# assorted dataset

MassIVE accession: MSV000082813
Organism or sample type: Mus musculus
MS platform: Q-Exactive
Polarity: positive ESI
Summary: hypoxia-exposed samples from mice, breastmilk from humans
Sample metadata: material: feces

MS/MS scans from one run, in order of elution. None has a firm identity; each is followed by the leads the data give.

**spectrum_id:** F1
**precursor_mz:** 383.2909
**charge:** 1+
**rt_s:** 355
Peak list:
- 67.055 ... 449 C5H7+
- 69.070 ... 462 C5H9+
- 81.070 ... 638 C6H9+
- 83.086 ... 477 C6H11+
- 92.053 ... 1000
- 93.070 ... 361 C7H9+
- 95.086 ... 633 C7H11+
- 109.101 ... 413 C8H13+
- 277.217 ... 843 C18H29O2+
- 338.342 ... 621
Interpretation: Best ion formula, uncertain: C21H39N2O4+. Another ion of the same compound would help confirm this. Confidence 0.79.

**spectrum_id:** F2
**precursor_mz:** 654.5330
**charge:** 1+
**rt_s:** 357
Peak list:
- 67.055 ... 648 C5H7+
- 81.070 ... 966 C6H9+
- 93.070 ... 282 C7H9+
- 95.086 ... 1000 C7H11+
- 109.102 ... 646 C8H13+
- 121.102 ... 369
- 123.117 ... 383 C9H15+
- 133.102 ... 299 C10H13+
- 293.248 ... 409 C19H33O2+
- 299.140 ... 395
Interpretation: Best ion formula, uncertain: C38H72NO7+. Confidence 0.77.

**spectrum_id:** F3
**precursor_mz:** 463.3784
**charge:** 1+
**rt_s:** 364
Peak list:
- 57.070 ... 315 C4H9+
- 71.086 ... 341 C5H11+
- 95.086 ... 309 C7H11+
- 113.000 ... 452
- 127.076 ... 600 C7H11O2+
- 139.076 ... 1000 C8H11O2+
- 169.026 ... 329
- 177.092 ... 232 C11H13O2+
- 445.368 ... 361 C29H49O3+
- 463.380 ... 286 C29H51O4+ precursor
Interpretation: Ion C29H51O4+, likely [M+H]+ of C29H50O4; structure open. Confidence 0.77.
Ranked candidates for C29H50O4 [M+H]+: CC1=C(CCC(C)(O)CCCC(C)CCCC(C)CCCC(C)C)C(=O)C2(C)OC2(C)C1=O (8%) | CC1=C2CCC(C)(CCCC(C)CCCC(C)CCCC(C)C)OC23OC3(C)C(C)(O)C1=O (6%) | CC1=C(C)C(=O)C2(CCC(C)(O)CCCC(C)CCCC(C)CCCC(C)C)OC2(C)C1=O (5%) | Alpha-Tocospiro A, CC(=O)C1(O)C(C)=C(C)C(=O)C12CCC(C)(CCCC(C)CCCC(C)CCCC(C)C)O2 (4%) | none of these (77%)

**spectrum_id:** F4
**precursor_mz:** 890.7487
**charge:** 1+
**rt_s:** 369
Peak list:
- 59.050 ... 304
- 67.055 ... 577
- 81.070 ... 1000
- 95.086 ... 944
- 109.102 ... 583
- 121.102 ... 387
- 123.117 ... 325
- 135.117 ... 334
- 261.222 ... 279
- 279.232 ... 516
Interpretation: Small ions: 135.117 C10H15+, 123.117 C9H15+, 109.102 C8H13+, 95.086 C7H11+, 81.070 C6H9+, 67.055 C5H7+, 59.050 C3H7O+.

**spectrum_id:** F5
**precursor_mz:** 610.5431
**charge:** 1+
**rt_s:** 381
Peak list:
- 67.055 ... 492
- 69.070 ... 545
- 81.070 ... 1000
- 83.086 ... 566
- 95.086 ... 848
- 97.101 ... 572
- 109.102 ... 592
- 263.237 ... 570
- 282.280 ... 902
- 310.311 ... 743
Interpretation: Candidate ion formulas, none certain: C37H72NO5+ (92% of fragment height). If right, neutral C37H68O5, [M+NH4]+. If C37H72NO5+: peaks explained: 310.311 C20H40NO+, 282.280 C18H36NO+, 263.237 C18H31O+, 109.102 C8H13+, 97.101 C7H13+, 95.086 C7H11+, 83.086 C6H11+, 81.070 C6H9+, 69.070 C5H9+, 67.055 C5H7+.

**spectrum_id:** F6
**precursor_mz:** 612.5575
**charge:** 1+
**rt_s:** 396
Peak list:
- 69.070 ... 630 C5H9+
- 81.070 ... 638 C6H9+
- 83.086 ... 587 C6H11+
- 95.086 ... 979 C7H11+
- 109.102 ... 610 C8H13+
- 135.117 ... 585 C10H15+
- 265.253 ... 933 C18H33O+
- 282.280 ... 654 C18H36NO+
- 545.496 ... 1000 C36H65O3+
- 546.499 ... 630
Interpretation: Best ion formula, uncertain: C37H74NO5+. Confidence 0.74.

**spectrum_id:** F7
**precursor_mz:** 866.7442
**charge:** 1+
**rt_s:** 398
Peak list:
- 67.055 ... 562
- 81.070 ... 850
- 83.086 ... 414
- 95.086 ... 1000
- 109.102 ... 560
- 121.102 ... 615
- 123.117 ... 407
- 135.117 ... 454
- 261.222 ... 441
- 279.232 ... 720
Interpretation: Small ions: 135.117 C10H15+, 123.117 C9H15+, 109.102 C8H13+, 95.086 C7H11+, 83.086 C6H11+, 81.070 C6H9+, 67.055 C5H7+.

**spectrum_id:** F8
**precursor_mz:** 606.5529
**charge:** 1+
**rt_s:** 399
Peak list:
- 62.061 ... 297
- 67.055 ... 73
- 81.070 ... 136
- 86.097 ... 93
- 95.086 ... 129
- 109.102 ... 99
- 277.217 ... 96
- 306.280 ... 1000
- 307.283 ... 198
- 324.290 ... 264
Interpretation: Small ions: 109.102 C8H13+, 95.086 C7H11+, 86.097 C5H12N+, 81.070 C6H9+, 67.055 C5H7+, 62.061 C2H8NO+.

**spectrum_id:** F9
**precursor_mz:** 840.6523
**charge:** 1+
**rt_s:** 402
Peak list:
- 57.034 ... 270 C3H5O+
- 59.050 ... 1000 C3H7O+
- 81.070 ... 124 C6H9+
- 87.044 ... 174 C4H7O2+
- 95.086 ... 108 C7H11+
- 115.076 ... 144 C6H11O2+
- 117.091 ... 288 C6H13O2+
- 175.133 ... 165 C9H19O3+
- 279.232 ... 102 C18H31O2+
- 297.244 ... 85 C18H33O3+
Interpretation: Probably HexCer 40:0;O4, C46H91NO10, as [M+Na]+. Another ion of the same compound would help confirm this. Confidence 0.76.

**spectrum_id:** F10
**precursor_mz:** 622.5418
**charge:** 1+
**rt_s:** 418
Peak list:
- 59.050 ... 579 C3H7O+
- 67.055 ... 291 C5H7+
- 81.070 ... 473 C6H9+
- 83.086 ... 266 C6H11+
- 95.086 ... 512 C7H11+
- 109.102 ... 335 C8H13+
- 279.232 ... 287 C18H31O2+
- 282.280 ... 453 C18H36NO+
- 309.327 ... 312
- 310.311 ... 1000 C20H40NO+
Interpretation: Best ion formula, uncertain: C38H72NO5+. A better scan would help confirm this. Confidence 0.90.

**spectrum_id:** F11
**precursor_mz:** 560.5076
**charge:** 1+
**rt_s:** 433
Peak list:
- 62.061 ... 447 C2H8NO+
- 67.055 ... 244 C5H7+
- 81.070 ... 348 C6H9+
- 95.086 ... 384 C7H11+
- 109.102 ... 195 C8H13+
- 121.102 ... 164
- 280.264 ... 334 C18H34NO+
- 306.280 ... 1000 C20H36NO+
- 307.283 ... 198
- 324.290 ... 196 C20H38NO2+
Interpretation: Best ion formula, uncertain: C36H66NO3+. Confidence 0.59.

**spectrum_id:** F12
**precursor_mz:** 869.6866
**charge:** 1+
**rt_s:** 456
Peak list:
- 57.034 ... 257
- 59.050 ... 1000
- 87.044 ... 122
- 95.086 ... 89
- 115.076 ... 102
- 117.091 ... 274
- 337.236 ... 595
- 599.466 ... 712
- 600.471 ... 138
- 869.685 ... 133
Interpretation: Small ions: 117.091 C6H13O2+, 115.076 C6H11O2+, 95.086 C7H11+, 87.044 C4H7O2+, 59.050 C3H7O+, 57.034 C3H5O+.
